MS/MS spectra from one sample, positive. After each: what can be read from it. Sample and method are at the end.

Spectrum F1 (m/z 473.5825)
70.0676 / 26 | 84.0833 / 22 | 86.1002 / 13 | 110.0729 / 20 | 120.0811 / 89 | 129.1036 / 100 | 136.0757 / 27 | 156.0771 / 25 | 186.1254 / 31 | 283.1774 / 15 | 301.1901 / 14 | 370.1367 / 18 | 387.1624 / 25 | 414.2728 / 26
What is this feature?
By mass alone: 156.0771 C6H10N3O2+, 129.1036 C6H13N2O+, 120.0811 C8H10N+. Commonly read as 120.0811 (phenylalanine immonium), though other structures fit. RT = 3.3 min

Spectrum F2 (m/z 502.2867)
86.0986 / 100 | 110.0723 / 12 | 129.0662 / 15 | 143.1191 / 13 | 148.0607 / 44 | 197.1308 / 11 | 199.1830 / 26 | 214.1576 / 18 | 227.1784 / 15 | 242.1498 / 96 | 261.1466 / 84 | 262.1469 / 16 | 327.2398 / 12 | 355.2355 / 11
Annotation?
Ion C22H40N5O8+, likely [M+H]+ of C22H39N5O8; structure open. RT = 3.0 min

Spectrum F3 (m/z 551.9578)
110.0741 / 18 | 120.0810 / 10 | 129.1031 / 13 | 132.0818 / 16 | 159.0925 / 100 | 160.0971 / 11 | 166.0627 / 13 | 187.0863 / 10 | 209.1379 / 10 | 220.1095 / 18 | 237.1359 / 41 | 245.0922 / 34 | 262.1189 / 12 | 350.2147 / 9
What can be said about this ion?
By mass alone: 159.0925 C10H11N2+, 132.0818 C9H10N+, 129.1031 C6H13N2O+, 120.0810 C8H10N+. Commonly read as 159.0925 (tryptophan immonium), though other structures fit. RT = 3.6 min

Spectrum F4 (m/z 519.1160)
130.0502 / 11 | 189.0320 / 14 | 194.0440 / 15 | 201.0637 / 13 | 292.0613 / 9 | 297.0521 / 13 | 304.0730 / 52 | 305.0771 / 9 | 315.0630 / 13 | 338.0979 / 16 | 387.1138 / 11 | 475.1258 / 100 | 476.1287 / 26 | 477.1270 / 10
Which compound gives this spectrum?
Ion C20H24N4NaO9S+, likely [M+Na]+ of C20H24N4O9S; structure open. Class: Carboxylic acids and derivatives. Another ion of the same compound would help confirm this. RT = 2.9 min.
Peak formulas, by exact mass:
  130.0502 = C5H8NO3+
  194.0440 = C7H9NNaO4+
  201.0637 = C6H9N4O4+

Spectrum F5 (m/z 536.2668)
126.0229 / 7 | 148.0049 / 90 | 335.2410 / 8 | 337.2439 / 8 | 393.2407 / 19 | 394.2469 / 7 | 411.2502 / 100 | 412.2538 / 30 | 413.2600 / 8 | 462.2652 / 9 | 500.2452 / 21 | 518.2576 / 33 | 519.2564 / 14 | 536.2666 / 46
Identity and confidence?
Ion formula C26H43NNaO7S+; adduct and structure open. Class: Steroids and steroid derivatives. RT = 4.1 min.
Peak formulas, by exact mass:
  126.0229 = C2H8NO3S+
  337.2439 = C17H37O4S+
  518.2576 = C26H41NNaO6S+ (loss of H2O)
  536.2666 = C26H43NNaO7S+ precursor

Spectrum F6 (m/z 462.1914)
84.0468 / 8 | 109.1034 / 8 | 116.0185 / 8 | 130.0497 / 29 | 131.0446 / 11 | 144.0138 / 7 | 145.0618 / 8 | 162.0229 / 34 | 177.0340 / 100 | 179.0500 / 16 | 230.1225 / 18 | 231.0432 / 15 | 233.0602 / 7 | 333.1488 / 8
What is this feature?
Ion C19H32N3O8S+, likely [M+H]+ of C19H31N3O8S; structure open. Class: Carboxylic acids and derivatives. RT = 3.7 min.
Peak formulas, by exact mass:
  145.0618 = C5H9N2O3+
  162.0229 = C5H8NO3S+
  230.1225 = C11H20NO2S+
  333.1488 = C14H25N2O5S+

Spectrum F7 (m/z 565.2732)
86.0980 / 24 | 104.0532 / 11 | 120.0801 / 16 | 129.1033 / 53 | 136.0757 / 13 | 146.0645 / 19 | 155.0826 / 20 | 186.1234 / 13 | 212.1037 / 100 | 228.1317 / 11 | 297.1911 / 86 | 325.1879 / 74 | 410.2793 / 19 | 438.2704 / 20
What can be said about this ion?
By mass alone: 155.0826 C7H11N2O2+, 129.1033 C6H13N2O+. RT = 3.8 min

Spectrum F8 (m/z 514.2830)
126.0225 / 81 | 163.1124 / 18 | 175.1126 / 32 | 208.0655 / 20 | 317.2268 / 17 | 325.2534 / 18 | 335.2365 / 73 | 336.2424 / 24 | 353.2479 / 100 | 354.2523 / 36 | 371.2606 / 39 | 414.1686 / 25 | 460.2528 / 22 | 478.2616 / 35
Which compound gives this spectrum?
Ion formula C26H44NO7S+; adduct and structure open. A better scan would help confirm this. RT = 3.8 min

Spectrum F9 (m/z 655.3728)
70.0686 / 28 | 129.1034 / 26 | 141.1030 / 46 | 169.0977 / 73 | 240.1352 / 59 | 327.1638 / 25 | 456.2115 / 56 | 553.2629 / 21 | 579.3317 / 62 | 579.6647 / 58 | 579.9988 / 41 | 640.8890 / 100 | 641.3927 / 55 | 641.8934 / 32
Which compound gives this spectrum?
By mass alone: 129.1034 C6H13N2O+. RT = 3.8 min

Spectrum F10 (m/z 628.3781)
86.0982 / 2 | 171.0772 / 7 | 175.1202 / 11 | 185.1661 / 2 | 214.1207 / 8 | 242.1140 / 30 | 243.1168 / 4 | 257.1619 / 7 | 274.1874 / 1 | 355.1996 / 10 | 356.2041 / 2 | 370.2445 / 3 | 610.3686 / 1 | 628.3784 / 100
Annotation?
Ion C27H50N9O8+, likely [M+H]+ of C27H49N9O8; structure open. Class: Carboxylic acids and derivatives. RT = 3.0 min.
Peak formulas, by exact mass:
  171.0772 = C7H11N2O3+
  175.1202 = C6H15N4O2+
  185.1661 = C10H21N2O+
  214.1207 = C9H16N3O3+
  257.1619 = C11H21N4O3+
  355.1996 = C16H27N4O5+
  610.3686 = C27H48N9O7+ (loss of H2O)
  628.3784 = C27H50N9O8+ precursor

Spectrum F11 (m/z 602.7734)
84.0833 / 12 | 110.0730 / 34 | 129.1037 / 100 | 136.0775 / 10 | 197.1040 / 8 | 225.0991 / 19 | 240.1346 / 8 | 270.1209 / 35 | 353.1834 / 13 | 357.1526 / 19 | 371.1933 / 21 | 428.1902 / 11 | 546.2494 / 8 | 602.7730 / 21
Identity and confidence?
By mass alone: 136.0775 C8H10NO+, 129.1037 C6H13N2O+. RT = 2.9 min

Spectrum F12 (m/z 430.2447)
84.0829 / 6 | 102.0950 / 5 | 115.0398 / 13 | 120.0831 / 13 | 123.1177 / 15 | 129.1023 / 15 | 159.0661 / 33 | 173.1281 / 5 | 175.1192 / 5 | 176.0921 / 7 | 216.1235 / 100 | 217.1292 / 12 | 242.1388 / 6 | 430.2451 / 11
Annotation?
By mass alone: 123.1177 C9H15+, 115.0398 C5H7O3+. RT = 3.4 min

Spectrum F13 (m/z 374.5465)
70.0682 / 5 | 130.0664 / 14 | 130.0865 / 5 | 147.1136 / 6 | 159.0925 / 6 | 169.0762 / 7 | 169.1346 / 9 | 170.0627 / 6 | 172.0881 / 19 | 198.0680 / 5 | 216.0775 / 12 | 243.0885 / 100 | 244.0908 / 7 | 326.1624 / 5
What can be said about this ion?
By mass alone: 159.0925 C10H11N2+, 147.1136 C6H15N2O2+, 130.0664 C9H8N+. RT = 2.8 min

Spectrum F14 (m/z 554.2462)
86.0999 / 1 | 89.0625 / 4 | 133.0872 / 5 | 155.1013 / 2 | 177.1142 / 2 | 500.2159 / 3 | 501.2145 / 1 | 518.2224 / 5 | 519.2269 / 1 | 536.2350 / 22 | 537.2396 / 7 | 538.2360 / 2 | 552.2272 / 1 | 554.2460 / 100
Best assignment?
Precursor loses 3 H2O to 500.2159. By mass alone: 133.0872 C6H13O3+. Commonly read as 133.0872 (polyethylene glycol unit), though other structures fit. RT = 4.0 min

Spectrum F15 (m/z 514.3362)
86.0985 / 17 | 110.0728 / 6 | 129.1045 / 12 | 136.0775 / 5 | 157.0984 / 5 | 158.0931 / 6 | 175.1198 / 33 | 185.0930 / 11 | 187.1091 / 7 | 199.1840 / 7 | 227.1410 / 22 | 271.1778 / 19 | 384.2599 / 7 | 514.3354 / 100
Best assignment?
Ion C23H44N7O6+, likely [M+H]+ of C23H43N7O6; structure open. RT = 3.3 min.
Peak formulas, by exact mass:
  110.0728 = C5H8N3+
  136.0775 = C8H10NO+
  157.0984 = C7H13N2O2+
  158.0931 = C6H12N3O2+
  175.1198 = C6H15N4O2+
  185.0930 = C8H13N2O3+
  187.1091 = C8H15N2O3+
  227.1410 = C11H19N2O3+
  271.1778 = C12H23N4O3+
  384.2599 = C13H34N7O6+
  514.3354 = C23H44N7O6+ precursor

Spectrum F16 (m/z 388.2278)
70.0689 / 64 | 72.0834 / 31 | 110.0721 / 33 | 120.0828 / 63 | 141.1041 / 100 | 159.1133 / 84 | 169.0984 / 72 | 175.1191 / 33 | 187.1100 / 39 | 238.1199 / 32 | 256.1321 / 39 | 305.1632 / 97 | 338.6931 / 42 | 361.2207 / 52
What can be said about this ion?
By mass alone: 169.0984 C8H13N2O2+, 141.1041 C7H13N2O+, 110.0721 C5H8N3+. Commonly read as 110.0721 (histidine immonium), though other structures fit. RT = 3.1 min

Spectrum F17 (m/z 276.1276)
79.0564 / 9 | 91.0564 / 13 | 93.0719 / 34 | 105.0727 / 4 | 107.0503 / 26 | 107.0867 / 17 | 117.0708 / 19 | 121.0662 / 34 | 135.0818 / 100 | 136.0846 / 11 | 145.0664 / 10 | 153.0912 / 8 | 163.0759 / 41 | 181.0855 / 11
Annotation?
Tentative composition C12H22NO4S+. RT = 2.8 min.
Peak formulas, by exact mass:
  107.0503 = C7H7O+
  107.0867 = C8H11+
  117.0708 = C9H9+
  121.0662 = C8H9O+
  135.0818 = C9H11O+
  145.0664 = C10H9O+
  153.0912 = C9H13O2+
  163.0759 = C10H11O2+

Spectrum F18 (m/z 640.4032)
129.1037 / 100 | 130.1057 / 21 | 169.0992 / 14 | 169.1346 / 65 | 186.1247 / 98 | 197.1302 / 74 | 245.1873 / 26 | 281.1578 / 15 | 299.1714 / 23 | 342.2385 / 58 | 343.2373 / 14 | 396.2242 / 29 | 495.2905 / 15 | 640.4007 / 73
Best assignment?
By mass alone: 129.1037 C6H13N2O+. RT = 3.5 min

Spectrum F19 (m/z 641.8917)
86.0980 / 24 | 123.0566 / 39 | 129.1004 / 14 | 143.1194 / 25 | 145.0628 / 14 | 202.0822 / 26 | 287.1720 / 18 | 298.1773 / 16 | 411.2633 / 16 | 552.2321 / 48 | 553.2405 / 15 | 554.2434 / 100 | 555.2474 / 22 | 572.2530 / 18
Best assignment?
By mass alone: 143.1194 C7H15N2O+, 123.0566 C6H7N2O+. RT = 4.1 min

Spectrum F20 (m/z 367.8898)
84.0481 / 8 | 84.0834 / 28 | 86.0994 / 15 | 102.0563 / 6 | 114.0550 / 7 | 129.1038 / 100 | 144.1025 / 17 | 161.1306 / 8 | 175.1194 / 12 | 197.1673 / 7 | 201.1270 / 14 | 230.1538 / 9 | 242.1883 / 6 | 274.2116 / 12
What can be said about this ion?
By mass alone: 129.1038 C6H13N2O+, 114.0550 C5H8NO2+, 102.0563 C4H8NO2+. RT = 2.9 min

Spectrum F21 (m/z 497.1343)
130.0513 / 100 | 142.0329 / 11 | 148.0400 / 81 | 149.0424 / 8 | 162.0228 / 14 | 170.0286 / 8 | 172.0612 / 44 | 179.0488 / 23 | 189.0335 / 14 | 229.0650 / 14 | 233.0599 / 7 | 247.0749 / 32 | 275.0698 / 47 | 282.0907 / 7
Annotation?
Ion C20H25N4O9S+, likely [M+H]+ of C20H24N4O9S; structure open. Class: Carboxylic acids and derivatives. RT = 2.9 min.
Structure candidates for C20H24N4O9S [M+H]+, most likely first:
  CC(=O)NC(CCC(=O)NC(CSC(=O)c1ccccc1NC=O)C(=O)NCC(=O)O)C(=O)O (in silico), p=0.10
  none of these, p=0.90
Peak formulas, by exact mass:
  130.0513 = C5H8NO3+
  142.0329 = C6H8NOS+
  148.0400 = C8H6NO2+
  162.0228 = C5H8NO3S+
  170.0286 = C7H8NO2S+
  172.0612 = C7H10NO4+
  247.0749 = C15H9N3O+•

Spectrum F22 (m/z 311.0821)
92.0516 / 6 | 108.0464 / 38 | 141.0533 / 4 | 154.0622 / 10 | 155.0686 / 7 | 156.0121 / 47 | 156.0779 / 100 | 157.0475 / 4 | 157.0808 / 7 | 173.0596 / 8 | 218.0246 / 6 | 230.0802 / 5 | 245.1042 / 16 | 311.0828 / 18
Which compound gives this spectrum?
Likely Sulfadimethoxine, COc1cc(NS(=O)(=O)c2ccc(N)cc2)nc(OC)n1 (C12H14N4O4S, [M+H]+). Class: Benzene and substituted derivatives. RT = 3.9 min.
Structure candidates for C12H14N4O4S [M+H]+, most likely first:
  Sulfadimethoxine, COc1cc(NS(=O)(=O)c2ccc(N)cc2)nc(OC)n1, p=0.79
  sulphamoprine, COc1cc(OC)nc(NS(=O)(=O)c2ccc(N)cc2)n1, p=0.09
  Sulfadoxine, COc1ncnc(NS(=O)(=O)c2ccc(N)cc2)c1OC, p=0.05
  none of these, p=0.07
Peak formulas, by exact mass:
  154.0622 = C6H8N3O2+ from *Nc1cc(OC)nc(OC)n1
  156.0121 = C6H6NO2S+ from *S(=O)(=O)c1ccc(N)cc1
  156.0779 = C6H10N3O2+ from *Nc1cc(OC)nc(OC)n1
  218.0246 = C6H8N3O4S+ from *S(=O)(=O)Nc1cc(OC)nc(OC)n1
  245.1042 = C12H13N4O2+ (loss of H2O2S)
  311.0828 = C12H15N4O4S+ precursor

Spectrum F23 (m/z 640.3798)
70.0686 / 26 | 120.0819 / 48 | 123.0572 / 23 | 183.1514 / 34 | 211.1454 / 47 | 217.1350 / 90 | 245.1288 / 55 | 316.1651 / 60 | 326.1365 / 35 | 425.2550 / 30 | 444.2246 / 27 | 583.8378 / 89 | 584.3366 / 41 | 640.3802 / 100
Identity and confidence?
By mass alone: 120.0819 C8H10N+. Commonly read as 120.0819 (phenylalanine immonium), though other structures fit. RT = 3.7 min

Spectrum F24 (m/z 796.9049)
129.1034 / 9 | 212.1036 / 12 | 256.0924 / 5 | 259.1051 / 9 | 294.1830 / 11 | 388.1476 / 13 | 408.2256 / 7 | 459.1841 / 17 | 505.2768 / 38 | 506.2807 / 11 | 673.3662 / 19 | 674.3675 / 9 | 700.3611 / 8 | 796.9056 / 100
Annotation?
By mass alone: 129.1034 C6H13N2O+. RT = 3.2 min

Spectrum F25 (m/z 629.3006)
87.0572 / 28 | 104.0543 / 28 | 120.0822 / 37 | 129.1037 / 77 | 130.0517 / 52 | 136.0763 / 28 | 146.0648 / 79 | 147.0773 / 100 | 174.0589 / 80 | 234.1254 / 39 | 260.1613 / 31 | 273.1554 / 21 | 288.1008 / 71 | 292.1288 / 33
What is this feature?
By mass alone: 147.0773 C5H11N2O3+, 129.1037 C6H13N2O+, 120.0822 C8H10N+. Commonly read as 120.0822 (phenylalanine immonium), though other structures fit. RT = 3.6 min

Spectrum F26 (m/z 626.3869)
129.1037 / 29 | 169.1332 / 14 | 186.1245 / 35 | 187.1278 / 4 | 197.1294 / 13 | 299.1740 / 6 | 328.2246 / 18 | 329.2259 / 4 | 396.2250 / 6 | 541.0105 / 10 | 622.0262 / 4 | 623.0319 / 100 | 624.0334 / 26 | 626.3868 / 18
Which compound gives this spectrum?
Ion C29H52N7O8+, likely [M+H]+ of C29H51N7O8; structure open. RT = 3.1 min

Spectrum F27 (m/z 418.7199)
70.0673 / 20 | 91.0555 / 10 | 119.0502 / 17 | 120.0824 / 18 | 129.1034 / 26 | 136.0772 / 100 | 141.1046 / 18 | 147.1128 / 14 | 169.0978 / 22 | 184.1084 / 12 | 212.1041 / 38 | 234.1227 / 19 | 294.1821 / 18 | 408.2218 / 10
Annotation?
By mass alone: 136.0772 C8H10NO+, 129.1034 C6H13N2O+, 120.0824 C8H10N+, 91.0555 C7H7+. Commonly read as 136.0772 (tyrosine immonium), 120.0824 (phenylalanine immonium), though other structures fit. RT = 2.9 min

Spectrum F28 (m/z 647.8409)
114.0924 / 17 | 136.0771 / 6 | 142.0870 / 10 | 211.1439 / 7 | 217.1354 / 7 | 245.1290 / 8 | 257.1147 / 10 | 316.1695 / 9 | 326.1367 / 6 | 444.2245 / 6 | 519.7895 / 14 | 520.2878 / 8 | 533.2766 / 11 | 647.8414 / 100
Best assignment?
By mass alone: 136.0771 C8H10NO+, 114.0924 C6H12NO+. Commonly read as 136.0771 (tyrosine immonium), though other structures fit. RT = 3.2 min

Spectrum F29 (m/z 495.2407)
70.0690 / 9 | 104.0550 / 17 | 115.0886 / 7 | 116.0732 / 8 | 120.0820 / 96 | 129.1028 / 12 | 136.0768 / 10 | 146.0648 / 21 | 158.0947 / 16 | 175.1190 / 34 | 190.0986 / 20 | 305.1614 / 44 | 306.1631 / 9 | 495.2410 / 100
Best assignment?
Ion C22H35N6O5S+, likely [M+H]+ of C22H34N6O5S; structure open. RT = 3.2 min.
Structure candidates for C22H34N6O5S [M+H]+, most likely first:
  CSCCC(NC(C)=O)C(=O)NC(Cc1ccccc1)C(=O)NC(CCCNC(=N)N)C(=O)O (in silico), p=0.12
  none of these, p=0.88
Peak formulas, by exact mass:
  120.0820 = C8H10N+
  129.1028 = C6H13N2O+
  136.0768 = C8H10NO+
  146.0648 = C6H12NOS+
  190.0986 = C10H12N3O+
  305.1614 = C15H21N4O3+
  495.2410 = C22H35N6O5S+ precursor

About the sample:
Sample origin: Mus musculus
Acquired on: impact
Preparation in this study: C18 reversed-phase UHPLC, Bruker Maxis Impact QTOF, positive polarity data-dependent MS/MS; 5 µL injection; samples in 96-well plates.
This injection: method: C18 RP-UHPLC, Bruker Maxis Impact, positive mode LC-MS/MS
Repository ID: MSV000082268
